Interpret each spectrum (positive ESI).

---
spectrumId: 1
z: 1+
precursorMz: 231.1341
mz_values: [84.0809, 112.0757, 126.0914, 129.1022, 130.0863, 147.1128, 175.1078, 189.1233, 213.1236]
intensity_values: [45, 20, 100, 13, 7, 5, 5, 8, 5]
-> Likely N,N'-Diacetyl-lysine, CC(=O)NCCCCC(NC(C)=O)C(=O)O (C10H18N2O4, [M+H]+). Likely class: Carboxylic acids and derivatives. tR 33 s.
Peaks:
- 213.1236 C10H17N2O3+ loss of H2O
- 189.1233 C8H17N2O3+ loss of C2H2O
- 175.1078 C7H15N2O3+ loss of C3H4O
- 147.1128 C6H15N2O2+ loss of C4H4O2
- 130.0863 C6H12NO2+
- 129.1022 C6H13N2O+
- 126.0914 C7H12NO+
- 112.0757 C6H10NO+
- 84.0809 C5H10N+
Possible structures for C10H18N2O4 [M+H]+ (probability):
- 76% N,N'-Diacetyl-lysine, CC(=O)NCCCCC(NC(C)=O)C(=O)O
- 24% not listed

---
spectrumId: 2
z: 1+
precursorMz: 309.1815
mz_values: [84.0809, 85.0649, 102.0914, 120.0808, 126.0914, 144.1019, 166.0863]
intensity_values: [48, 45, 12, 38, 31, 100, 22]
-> Tentative composition C16H25N2O4+. tR 33 s.
Peaks:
- 166.0863 C9H12NO2+
- 144.1019 C7H14NO2+
- 126.0914 C7H12NO+
- 120.0808 C8H10N+
- 102.0914 C5H12NO+
- 85.0649 C5H9O+
- 84.0809 C5H10N+

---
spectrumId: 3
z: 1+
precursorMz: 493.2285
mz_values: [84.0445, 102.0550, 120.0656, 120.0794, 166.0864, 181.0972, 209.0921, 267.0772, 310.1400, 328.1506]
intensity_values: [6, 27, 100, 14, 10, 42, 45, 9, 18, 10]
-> C23H33N4O8+; most likely C23H32N4O8 as [M+H]+. No structure assigned. tR 34 s.
Peaks:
- 328.1506 C14H22N3O6+
- 310.1400 C14H20N3O5+
- 267.0772 C15H11N2O3+
- 209.0921 C10H13N2O3+
- 181.0972 C9H13N2O2+
- 166.0864 C9H12NO2+
- 120.0656 C4H10NO3+
- 102.0550 C4H8NO2+
- 84.0445 C4H6NO+

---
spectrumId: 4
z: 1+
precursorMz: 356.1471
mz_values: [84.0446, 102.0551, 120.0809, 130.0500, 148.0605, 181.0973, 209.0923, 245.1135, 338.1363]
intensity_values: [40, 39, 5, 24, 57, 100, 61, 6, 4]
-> C15H22N3O7+; most likely C15H21N3O7 as [M+H]+. No structure assigned. tR 34 s.
Peaks:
- 338.1363 C15H20N3O6+ loss of H2O
- 245.1135 C10H17N2O5+
- 209.0923 C10H13N2O3+
- 181.0973 C9H13N2O2+
- 148.0605 C5H10NO4+
- 130.0500 C5H8NO3+
- 120.0809 C8H10N+
- 102.0551 C4H8NO2+
- 84.0446 C4H6NO+

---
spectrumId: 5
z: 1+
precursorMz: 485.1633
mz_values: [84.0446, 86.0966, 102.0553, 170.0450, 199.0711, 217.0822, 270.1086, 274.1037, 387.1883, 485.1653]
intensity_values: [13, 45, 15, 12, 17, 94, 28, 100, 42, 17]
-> Low-mass fragments fit 102.0553 C4H8NO2+, 86.0966 C5H12N+, 84.0446 C4H6NO+. Commonly read as 86.0966 (leucine or isoleucine immonium), though other structures fit. Formula: undetermined. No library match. tR 36 s.

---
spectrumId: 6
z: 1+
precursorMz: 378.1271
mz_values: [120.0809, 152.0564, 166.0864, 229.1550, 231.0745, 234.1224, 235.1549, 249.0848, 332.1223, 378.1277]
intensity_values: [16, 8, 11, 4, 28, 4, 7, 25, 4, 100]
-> C15H21N3NaO7+; most likely C15H21N3O7 as [M+Na]+. No structure assigned. Another ion of the same compound would help confirm this. tR 36 s.
Peaks:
- 378.1277 precursor
- 332.1223 C14H19N3NaO5+ loss of CH2O2
- 249.0848 C10H14N2NaO4+
- 234.1224 C10H17N3NaO2+
- 231.0745 C10H12N2NaO3+
- 166.0864 C9H12NO2+
- 152.0564 C4H10NO5+
- 120.0809 C8H10N+

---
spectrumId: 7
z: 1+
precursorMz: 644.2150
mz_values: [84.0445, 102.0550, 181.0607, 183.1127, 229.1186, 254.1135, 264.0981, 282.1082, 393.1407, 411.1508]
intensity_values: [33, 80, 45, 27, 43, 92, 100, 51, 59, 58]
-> C22H39N5O15P+; most likely C22H38N5O15P as [M+H]+. No structure assigned. tR 37 s.
Peaks:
- 282.1082 C12H16N3O5+
- 264.0981 C12H14N3O4+
- 254.1135 C11H16N3O4+
- 229.1186 C10H17N2O4+
- 183.1127 C9H15N2O2+
- 181.0607 C8H9N2O3+
- 102.0550 C4H8NO2+
- 84.0445 C4H6NO+

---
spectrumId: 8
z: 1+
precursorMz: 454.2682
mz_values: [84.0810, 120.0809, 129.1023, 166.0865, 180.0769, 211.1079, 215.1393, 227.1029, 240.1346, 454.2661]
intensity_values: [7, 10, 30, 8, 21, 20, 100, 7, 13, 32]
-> Low-mass fragments fit 120.0809 C8H10N+, 84.0810 C5H10N+. Ranked ion formulas (unconfirmed): C26H36N3O4+ 0.23. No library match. tR 40 s.

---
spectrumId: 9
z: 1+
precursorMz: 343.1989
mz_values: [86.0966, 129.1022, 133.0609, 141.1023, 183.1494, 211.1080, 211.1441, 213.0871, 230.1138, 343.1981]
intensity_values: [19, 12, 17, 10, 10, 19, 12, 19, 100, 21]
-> C15H27N4O5+; most likely C15H26N4O5 as [M+H]+. No structure assigned. tR 40 s.
Peaks:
- 343.1981 precursor
- 230.1138 C9H16N3O4+
- 213.0871 C9H13N2O4+
- 211.1441 C11H19N2O2+
- 211.1080 C10H15N2O3+
- 183.1494 C10H19N2O+
- 141.1023 C7H13N2O+
- 133.0609 C4H9N2O3+
- 129.1022 C6H13N2O+
- 86.0966 C5H12N+
Possible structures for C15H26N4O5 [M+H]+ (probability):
- 9% Ile-Pro-Asn, CCC(C)C(N)C(=O)N1CCCC1C(=O)NC(CC(N)=O)C(=O)O
- 4% Ile-Asn-Pro, CCC(C)C(N)C(=O)NC(CC(N)=O)C(=O)N1CCCC1C(=O)O
- 3% Leu-Asn-Pro, CC(C)CC(N)C(=O)NC(CC(N)=O)C(=O)N1CCCC1C(=O)O
- 84% not listed

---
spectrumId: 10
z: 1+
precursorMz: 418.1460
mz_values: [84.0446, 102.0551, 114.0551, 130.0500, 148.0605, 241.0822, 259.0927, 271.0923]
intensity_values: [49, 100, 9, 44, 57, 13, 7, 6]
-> C16H24N3O10+; most likely C16H23N3O10 as [M+H]+. No structure assigned. tR 40 s.
Peaks:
- 271.0923 C11H15N2O6+
- 259.0927 C10H15N2O6+
- 241.0822 C10H13N2O5+
- 148.0605 C5H10NO4+
- 130.0500 C5H8NO3+
- 114.0551 C5H8NO2+
- 102.0551 C4H8NO2+
- 84.0446 C4H6NO+

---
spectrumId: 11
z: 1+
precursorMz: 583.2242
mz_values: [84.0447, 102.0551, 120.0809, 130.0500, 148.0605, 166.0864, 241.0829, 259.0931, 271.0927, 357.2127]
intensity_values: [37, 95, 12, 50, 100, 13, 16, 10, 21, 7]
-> Low-mass fragments fit 130.0500 C5H8NO3+, 120.0809 C8H10N+, 102.0551 C4H8NO2+, 84.0447 C4H6NO+. Commonly read as 84.0447 (glutamate or glutamine fragment), though other structures fit. Formula: undetermined. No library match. tR 41 s.

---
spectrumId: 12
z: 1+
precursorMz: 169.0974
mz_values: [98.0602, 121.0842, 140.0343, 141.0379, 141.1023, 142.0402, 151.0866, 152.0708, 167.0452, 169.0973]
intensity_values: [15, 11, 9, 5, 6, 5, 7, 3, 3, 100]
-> [M+H]+ of C8H12N2O2; a weak lead is Cyclo(-Ala-Pro), CC1N=C(O)C2CCCN2C1=O or something close to it. tR 41 s.
Peaks:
- 169.0973 precursor
- 152.0708 C8H10NO2+ loss of NH3
- 151.0866 C8H11N2O+ loss of H2O
- 141.1023 C7H13N2O+ loss of CO
- 98.0602 C5H8NO+ loss of C3H5NO
Possible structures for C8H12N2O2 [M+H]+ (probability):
- 37% Cyclo(-Ala-Pro), CC1N=C(O)C2CCCN2C1=O
- 5% 3-[2-[[(Z)-3-oxoprop-1-enyl]amino]ethylamino]prop-2-enal, O=CC=CNCCNC=CC=O
- 58% not listed

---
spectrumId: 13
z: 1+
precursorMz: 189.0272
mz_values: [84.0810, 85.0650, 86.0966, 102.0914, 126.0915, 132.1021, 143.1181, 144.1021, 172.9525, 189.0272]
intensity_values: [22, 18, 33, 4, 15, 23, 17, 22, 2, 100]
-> The ion is C7H6N2NaO3+. Another ion of the same compound would help confirm this. Much of the strong signal is not assigned to this ion. tR 42 s.

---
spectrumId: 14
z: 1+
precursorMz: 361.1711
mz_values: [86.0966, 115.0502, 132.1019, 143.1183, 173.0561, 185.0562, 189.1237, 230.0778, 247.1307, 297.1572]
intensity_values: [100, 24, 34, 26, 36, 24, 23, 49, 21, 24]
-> Tentative composition C14H25N4O7+. tR 47 s.
Peaks:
- 297.1572 C13H21N4O4+ loss of CH2O2 + H2O
- 247.1307 C13H17N3O2+•
- 230.0778 C8H12N3O5+
- 189.1237 C8H17N2O3+
- 185.0562 C7H9N2O4+
- 173.0561 C6H9N2O4+
- 143.1183 C7H15N2O+
- 132.1019 C6H14NO2+
- 115.0502 C4H7N2O2+
- 86.0966 C5H12N+
Possible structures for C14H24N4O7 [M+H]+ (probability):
- 11% Asn-Asp-Leu, CC(C)CC(NC(=O)C(CC(=O)O)NC(=O)C(N)CC(N)=O)C(=O)O
- 8% Asn-Asp-Ile, CCC(C)C(NC(=O)C(CC(=O)O)NC(=O)C(N)CC(N)=O)C(=O)O
- 5% CC(C)CC(NC(=O)CNC(=O)CNC(=O)C(N)CC(=O)O)C(=O)O (in silico)
- 76% not listed

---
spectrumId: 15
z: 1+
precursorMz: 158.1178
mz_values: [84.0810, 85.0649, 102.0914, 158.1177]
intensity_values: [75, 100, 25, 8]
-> [M+H]+ of C8H15NO2; best candidate, uncertain: N-(4-oxopentyl)propanamide, CCC(=O)NCCCC(C)=O. tR 50 s.
Peaks:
- 158.1177 precursor
- 102.0914 C5H12NO+ loss of C3H4O
- 85.0649 C5H9O+ loss of C3H7NO
- 84.0810 C5H10N+ loss of C3H6O2
Possible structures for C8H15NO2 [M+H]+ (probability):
- 70% N-(4-oxopentyl)propanamide, CCC(=O)NCCCC(C)=O
- 30% not listed

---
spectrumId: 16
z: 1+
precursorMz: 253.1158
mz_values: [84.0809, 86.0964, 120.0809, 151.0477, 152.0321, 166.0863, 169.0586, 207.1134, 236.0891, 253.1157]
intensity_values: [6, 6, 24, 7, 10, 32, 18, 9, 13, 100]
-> [M+Na]+ of C10H18N2O4; a weak lead is valerylglutamine, CCCCC(=O)NC(CCC(N)=O)C(=O)O or something close to it. Likely class: Carboxylic acids and derivatives. tR 52 s.
Peaks:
- 253.1157 precursor
- 236.0891 C10H15NNaO4+ loss of NH3
- 169.0586 C5H10N2NaO3+ loss of C5H8O
- 166.0863 C9H12NO2+ loss of CH6NNaO2
- 152.0321 C5H7NNaO3+
- 151.0477 C5H8N2NaO2+
- 120.0809 C8H10N+
- 86.0964 C5H12N+
- 84.0809 C5H10N+
Possible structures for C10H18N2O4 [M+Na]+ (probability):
- 8% valerylglutamine, CCCCC(=O)NC(CCC(N)=O)C(=O)O
- 4% isovalerylglutamine, CC(C)CC(=O)NC(CCC(N)=O)C(=O)O
- 88% not listed

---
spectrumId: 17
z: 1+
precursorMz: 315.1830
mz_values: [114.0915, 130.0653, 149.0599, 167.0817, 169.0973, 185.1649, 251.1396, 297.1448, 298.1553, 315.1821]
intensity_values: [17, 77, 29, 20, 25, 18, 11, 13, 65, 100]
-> C17H23N4O2+; most likely C17H22N4O2 as [M+H]+. No structure assigned. tR 57 s.
Peaks:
- 315.1821 precursor
- 298.1553 C17H20N3O2+ loss of NH3
- 169.0973 C8H13N2O2+
- 167.0817 C8H11N2O2+
- 149.0599 C9H9O2+
- 130.0653 C9H8N+
- 114.0915 C6H12NO+

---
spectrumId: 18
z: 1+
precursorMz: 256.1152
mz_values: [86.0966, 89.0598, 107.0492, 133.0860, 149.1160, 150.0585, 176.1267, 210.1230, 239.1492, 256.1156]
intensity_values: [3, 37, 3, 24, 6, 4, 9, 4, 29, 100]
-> [M+Na]+ of C10H19NO5; best candidate, uncertain: Hopantenic acid, CC(C)(CO)C(O)C(=O)NCCCC(=O)O. tR 58 s.
Peaks:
- 256.1156 precursor
- 133.0860 C6H13O3+
- 107.0492 C7H7O+
- 89.0598 C4H9O2+
- 86.0966 C5H12N+
Possible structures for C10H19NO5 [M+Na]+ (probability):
- 57% Hopantenic acid, CC(C)(CO)C(O)C(=O)NCCCC(=O)O
- 43% not listed

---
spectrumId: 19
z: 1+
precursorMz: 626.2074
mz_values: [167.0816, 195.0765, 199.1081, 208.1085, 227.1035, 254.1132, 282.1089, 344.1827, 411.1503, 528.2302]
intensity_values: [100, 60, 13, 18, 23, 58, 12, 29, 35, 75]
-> C22H37N5O14P+; most likely C22H36N5O14P as [M+H]+. No structure assigned. Likely class: Polypeptides. tR 59 s.
Peaks:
- 528.2302 C22H34N5O10+ loss of H3PO4
- 254.1132 C11H16N3O4+
- 208.1085 C10H14N3O2+
- 199.1081 C9H15N2O3+
- 195.0765 C9H11N2O3+
- 167.0816 C8H11N2O2+

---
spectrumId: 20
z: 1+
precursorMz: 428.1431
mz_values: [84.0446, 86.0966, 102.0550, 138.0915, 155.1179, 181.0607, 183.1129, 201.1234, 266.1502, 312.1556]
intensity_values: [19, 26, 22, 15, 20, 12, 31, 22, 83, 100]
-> C14H27N3O10P+; most likely C14H26N3O10P as [M+H]+. No structure assigned. tR 66 s.
Peaks:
- 266.1502 C13H20N3O3+
- 201.1234 C9H17N2O3+
- 183.1129 C9H15N2O2+
- 181.0607 C8H9N2O3+
- 155.1179 C8H15N2O+
- 138.0915 C8H12NO+
- 102.0550 C4H8NO2+
- 86.0966 C5H12N+
- 84.0446 C4H6NO+
Possible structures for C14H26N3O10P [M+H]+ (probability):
- 10% CCC(C)C(NC(=O)C(COP(=O)(O)O)NC(=O)C(N)CCC(=O)O)C(=O)O (in silico)
- 6% CC(C)CC(NC(=O)C(COP(=O)(O)O)NC(=O)C(N)CCC(=O)O)C(=O)O (in silico)
- 84% not listed

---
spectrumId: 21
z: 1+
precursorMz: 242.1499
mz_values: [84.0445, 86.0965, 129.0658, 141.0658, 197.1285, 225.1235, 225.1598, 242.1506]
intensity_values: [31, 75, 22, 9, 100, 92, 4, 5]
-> [M+H]+ of C11H19N3O3; a weak lead is CC(C)CC1NC(=O)C(CCC(N)=O)NC1=O or something close to it. Likely class: Carboxylic acids and derivatives. tR 66 s.
Peaks:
- 242.1506 precursor
- 225.1235 C11H17N2O3+ loss of NH3
- 197.1285 C10H17N2O2+ loss of CH3NO
- 141.0658 C6H9N2O2+
- 129.0658 C5H9N2O2+
- 86.0965 C5H12N+
- 84.0445 C4H6NO+
Possible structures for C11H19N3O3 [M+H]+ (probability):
- 64% CC(C)CC1NC(=O)C(CCC(N)=O)NC1=O
- 3% 3-(5-butan-2-yl-3,6-dioxopiperazin-2-yl)propanamide, CCC(C)C1NC(=O)C(CCC(N)=O)NC1=O (in silico)
- 33% not listed

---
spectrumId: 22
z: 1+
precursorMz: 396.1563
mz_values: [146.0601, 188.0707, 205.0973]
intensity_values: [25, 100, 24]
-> Ranked ion formulas (unconfirmed): C21H22N3O5+ 0.81. Top candidate: [M+H]+ of C21H21N3O5. Under C21H22N3O5+: main product ions: 205.0973 C11H13N2O2+, 188.0707 C11H10NO2+, 146.0601 C9H8NO+. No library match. tR 67 s.

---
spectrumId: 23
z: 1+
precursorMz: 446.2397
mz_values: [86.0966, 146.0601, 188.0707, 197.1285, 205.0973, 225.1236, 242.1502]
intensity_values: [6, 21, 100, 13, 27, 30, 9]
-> C22H32N5O5+; most likely C22H31N5O5 as [M+H]+. No structure assigned. tR 68 s.
Peaks:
- 242.1502 C11H20N3O3+
- 225.1236 C11H17N2O3+
- 205.0973 C11H13N2O2+
- 197.1285 C10H17N2O2+
- 188.0707 C11H10NO2+
- 146.0601 C9H8NO+
- 86.0966 C5H12N+
Possible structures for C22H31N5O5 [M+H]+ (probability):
- 25% CC(C)CC(NC(=O)C(N)CCC(N)=O)C(=O)NC(Cc1c[nH]c2ccccc12)C(=O)O
- 6% CCC(C)C(NC(=O)C(N)CCC(N)=O)C(=O)NC(Cc1c[nH]c2ccccc12)C(=O)O
- 5% CC(C)CC(N)C(=O)NC(CCC(N)=O)C(=O)NC(Cc1c[nH]c2ccccc12)C(=O)O
- 64% not listed

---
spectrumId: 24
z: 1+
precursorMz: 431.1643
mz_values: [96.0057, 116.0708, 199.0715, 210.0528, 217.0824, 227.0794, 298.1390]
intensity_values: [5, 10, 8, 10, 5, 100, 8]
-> Ranked ion formulas (unconfirmed): C22H27N2O5S+ 0.66. Top candidate: [M+H]+ of C22H26N2O5S. Under C22H27N2O5S+: fragment formulas: 217.0824 C8H13N2O5+, 199.0715 C8H11N2O4+, 116.0708 C5H10NO2+. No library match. tR 69 s.

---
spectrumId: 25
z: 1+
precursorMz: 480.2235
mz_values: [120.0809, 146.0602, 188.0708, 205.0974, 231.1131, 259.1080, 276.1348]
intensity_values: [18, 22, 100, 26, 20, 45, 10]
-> [M+H]+ of C25H29N5O5; a weak lead is NC(=O)CCC(N)C(=O)NC(Cc1ccccc1)C(=O)NC(Cc1c[nH]c2ccccc12)C(=O)O or something close to it. tR 71 s.
Peaks:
- 276.1348 C14H18N3O3+
- 259.1080 C14H15N2O3+
- 231.1131 C13H15N2O2+
- 205.0974 C11H13N2O2+
- 188.0708 C11H10NO2+
- 146.0602 C9H8NO+
- 120.0809 C8H10N+
Possible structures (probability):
- 41% NC(=O)CCC(N)C(=O)NC(Cc1ccccc1)C(=O)NC(Cc1c[nH]c2ccccc12)C(=O)O as [M+H]+
- 6% O=C(CCC1NC(=O)C(Cc2ccccc2)NC1=O)NC(Cc1c[nH]c2ccccc12)C(=O)O as [M+NH4]+
- 53% not listed

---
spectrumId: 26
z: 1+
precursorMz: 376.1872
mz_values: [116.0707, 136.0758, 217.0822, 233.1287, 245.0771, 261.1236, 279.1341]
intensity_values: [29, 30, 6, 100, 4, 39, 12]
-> [M+H]+ of C19H25N3O5; probably Pro-Tyr-Pro, O=C(NC(Cc1ccc(O)cc1)C(=O)N1CCCC1C(=O)O)C1CCCN1 or a near isomer. tR 76 s.
Peaks:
- 279.1341 C14H19N2O4+ loss of C5H7NO
- 261.1236 C14H17N2O3+
- 233.1287 C13H17N2O2+
- 217.0822 C8H13N2O5+
- 136.0758 C8H10NO+
- 116.0707 C5H10NO2+
Possible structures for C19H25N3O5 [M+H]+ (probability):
- 72% Pro-Tyr-Pro, O=C(NC(Cc1ccc(O)cc1)C(=O)N1CCCC1C(=O)O)C1CCCN1
- 28% not listed

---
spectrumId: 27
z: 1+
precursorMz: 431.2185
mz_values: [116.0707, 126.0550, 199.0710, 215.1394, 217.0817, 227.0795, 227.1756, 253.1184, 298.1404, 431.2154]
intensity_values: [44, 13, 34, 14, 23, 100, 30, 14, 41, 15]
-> Ranked ion formulas (unconfirmed): C23H31N2O6+ 0.58. Top candidate: [M+H]+ of C23H30N2O6. Under C23H31N2O6+: fragment formulas: 253.1184 C12H17N2O4+, 227.1756 C12H23N2O2+, 217.0817 C8H13N2O5+, 215.1394 C10H19N2O3+, 199.0710 C8H11N2O4+, 126.0550 C6H8NO2+, 116.0707 C5H10NO2+. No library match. tR 76 s.

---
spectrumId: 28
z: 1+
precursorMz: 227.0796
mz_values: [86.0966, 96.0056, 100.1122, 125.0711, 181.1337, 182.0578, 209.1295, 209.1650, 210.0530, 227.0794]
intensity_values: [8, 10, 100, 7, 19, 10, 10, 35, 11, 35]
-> The ion is C11H12N2NaO2+. Much of the strong signal is not assigned to this ion. tR 78 s.

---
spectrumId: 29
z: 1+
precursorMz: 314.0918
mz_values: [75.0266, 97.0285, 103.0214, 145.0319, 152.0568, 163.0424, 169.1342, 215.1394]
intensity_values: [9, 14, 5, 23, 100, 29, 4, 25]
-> Likely CSCC1OC(n2cnc3c(=O)[nH]c(N)nc32)C(O)C1O (C11H15N5O4S, [M+H]+). Likely class: 5'-deoxyribonucleosides. tR 81 s.
Peaks:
- 163.0424 C6H11O3S+ (piece *C1OC(CSC)C(O)C1O)
- 152.0568 C5H6N5O+ protonated guanine
- 145.0319 C6H9O2S+
- 103.0214 C4H7OS+
- 97.0285 C5H5O2+
- 75.0266 C3H7S+
Possible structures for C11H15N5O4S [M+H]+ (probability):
- 74% CSCC1OC(n2cnc3c(=O)[nH]c(N)nc32)C(O)C1O
- 26% not listed

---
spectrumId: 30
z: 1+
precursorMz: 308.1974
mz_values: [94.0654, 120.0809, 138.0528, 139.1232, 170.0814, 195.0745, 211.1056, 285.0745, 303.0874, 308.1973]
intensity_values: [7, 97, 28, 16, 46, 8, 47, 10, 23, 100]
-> Tentative composition C16H26N3O3+. A better scan would help confirm this. tR 81 s.
Peaks:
- 308.1973 precursor
- 170.0814 C8H12NO3+
- 139.1232 C8H15N2+
- 120.0809 C8H10N+
- 94.0654 C6H8N+

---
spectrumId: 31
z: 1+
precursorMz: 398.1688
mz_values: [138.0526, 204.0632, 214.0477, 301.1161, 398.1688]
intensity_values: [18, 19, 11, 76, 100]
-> [M+Na]+ of C19H25N3O5; a weak lead is Pro-Tyr-Pro, O=C(NC(Cc1ccc(O)cc1)C(=O)N1CCCC1C(=O)O)C1CCCN1 or something close to it. tR 82 s.
Peaks:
- 398.1688 precursor
- 301.1161 C14H18N2NaO4+ loss of C5H7NO
- 214.0477 C10H9NNaO3+
- 204.0632 C9H11NNaO3+
- 138.0526 C5H9NNaO2+
Possible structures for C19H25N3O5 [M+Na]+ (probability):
- 66% Pro-Tyr-Pro, O=C(NC(Cc1ccc(O)cc1)C(=O)N1CCCC1C(=O)O)C1CCCN1
- 34% not listed

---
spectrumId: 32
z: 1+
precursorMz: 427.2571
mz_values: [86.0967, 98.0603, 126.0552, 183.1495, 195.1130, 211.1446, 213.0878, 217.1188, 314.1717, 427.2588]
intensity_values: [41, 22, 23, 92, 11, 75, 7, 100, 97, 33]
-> C20H35N4O6+; most likely C20H34N4O6 as [M+H]+. No structure assigned. A better scan would help confirm this. tR 86 s.
Peaks:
- 427.2588 precursor
- 314.1717 C14H24N3O5+
- 217.1188 C9H17N2O4+
- 213.0878 C9H13N2O4+
- 211.1446 C11H19N2O2+
- 195.1130 C10H15N2O2+
- 183.1495 C10H19N2O+
- 126.0552 C6H8NO2+
- 98.0603 C5H8NO+
- 86.0967 C5H12N+
Possible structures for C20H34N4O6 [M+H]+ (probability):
- 9% CC(C)CC(N)C(=O)N1CCCC1C(=O)N1CCCC1C(=O)NC(C(=O)O)C(C)O (in silico)
- 5% CCC(C)C(N)C(=O)N1CCCC1C(=O)N1CCCC1C(=O)NC(C(=O)O)C(C)O (in silico)
- 86% not listed

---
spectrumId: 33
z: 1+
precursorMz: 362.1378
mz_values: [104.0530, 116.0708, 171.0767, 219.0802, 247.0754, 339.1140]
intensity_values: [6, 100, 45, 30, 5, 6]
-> [M+H]+ of C14H23N3O6S; a weak lead is Asp-Met-Pro, CSCCC(NC(=O)C(N)CC(=O)O)C(=O)N1CCCC1C(=O)O or something close to it. Likely class: Carboxylic acids and derivatives. tR 90 s.
Peaks:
- 247.0754 C9H15N2O4S+
- 219.0802 C8H15N2O3S+
- 171.0767 C7H11N2O3+
- 116.0708 C5H10NO2+
- 104.0530 C4H10NS+
Possible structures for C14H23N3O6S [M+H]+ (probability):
- 41% Asp-Met-Pro, CSCCC(NC(=O)C(N)CC(=O)O)C(=O)N1CCCC1C(=O)O
- 4% Met-Asp-Pro, CSCCC(N)C(=O)NC(CC(=O)O)C(=O)N1CCCC1C(=O)O
- 55% not listed

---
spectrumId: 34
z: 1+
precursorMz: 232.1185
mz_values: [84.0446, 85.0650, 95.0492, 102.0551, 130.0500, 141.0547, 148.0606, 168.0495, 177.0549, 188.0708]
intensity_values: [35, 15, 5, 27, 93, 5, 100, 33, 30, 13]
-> C10H18NO5+; most likely C10H17NO5 as [M+H]+. No structure assigned. Likely class: Carboxylic acids and derivatives. tR 90 s.
Peaks:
- 148.0606 C5H10NO4+ loss of C5H8O
- 141.0547 C7H9O3+ loss of C3H9NO2
- 130.0500 C5H8NO3+
- 102.0551 C4H8NO2+
- 95.0492 C6H7O+
- 85.0650 C5H9O+
- 84.0446 C4H6NO+
Possible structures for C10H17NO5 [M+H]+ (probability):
- 14% CC(C)CC(=O)NC(CCC(=O)O)C(=O)O
- 4% Glu-C5:0, CCCCC(=O)NC(CCC(=O)O)C(=O)O (in silico)
- 82% not listed

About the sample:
Source: Bacillus subtilis
Instrument: Q Exactive
Study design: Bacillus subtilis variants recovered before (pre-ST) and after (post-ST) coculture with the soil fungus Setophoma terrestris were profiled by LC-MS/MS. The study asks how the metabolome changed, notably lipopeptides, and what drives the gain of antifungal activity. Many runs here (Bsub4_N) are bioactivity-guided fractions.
Dataset: Bacillus-Fungus interaction IV
